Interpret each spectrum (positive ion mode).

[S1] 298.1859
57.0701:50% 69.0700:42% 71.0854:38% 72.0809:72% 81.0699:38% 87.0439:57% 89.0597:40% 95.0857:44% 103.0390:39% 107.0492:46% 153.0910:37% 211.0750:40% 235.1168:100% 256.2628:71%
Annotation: Best ion formula, uncertain: C12H28NO7+. A better scan would help confirm this. It comes off at 49 s.
Peak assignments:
m/z 235.1168 C10H19O6+ loss of C2H9NO
m/z 153.0910 C9H13O2+
m/z 107.0492 C7H7O+
m/z 103.0390 C4H7O3+
m/z 95.0857 C7H11+
m/z 89.0597 C4H9O2+
m/z 87.0439 C4H7O2+
m/z 81.0699 C6H9+
m/z 71.0854 C5H11+
m/z 69.0700 C5H9+
m/z 57.0701 C4H9+

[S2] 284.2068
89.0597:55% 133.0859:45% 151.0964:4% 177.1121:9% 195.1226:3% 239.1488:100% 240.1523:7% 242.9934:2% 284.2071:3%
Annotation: [M+NH4]+ of C12H26O6; best candidate, uncertain: 3,6,9,12,15-Pentaoxaheptadecan-1-ol, CCOCCOCCOCCOCCOCCO. Class: Organooxygen compounds. It comes off at 50 s.
Peak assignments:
m/z 284.2071 C12H30NO6+ precursor
m/z 239.1488 C10H23O6+ loss of C2H7N
m/z 151.0964 C6H15O4+
m/z 133.0859 C6H13O3+
m/z 89.0597 C4H9O2+
Candidates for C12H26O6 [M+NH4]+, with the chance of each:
3,6,9,12,15-Pentaoxaheptadecan-1-ol, CCOCCOCCOCCOCCOCCO (0.55)
something else (0.45)

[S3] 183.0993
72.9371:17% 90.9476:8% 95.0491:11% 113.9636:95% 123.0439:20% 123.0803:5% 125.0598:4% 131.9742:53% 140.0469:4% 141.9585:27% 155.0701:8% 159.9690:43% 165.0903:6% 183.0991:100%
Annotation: Best ion formula, uncertain: C6H11N6O+. A better scan would help confirm this. Much of the strong signal is not assigned to this ion. It comes off at 50 s.

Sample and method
MS platform: Q Exactive
Study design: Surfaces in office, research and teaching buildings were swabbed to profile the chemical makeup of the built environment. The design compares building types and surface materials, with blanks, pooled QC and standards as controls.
Method: C18 positive ESI Q Exactive Plus
Run type: pooled QC
Project: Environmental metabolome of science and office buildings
Keywords: built environment
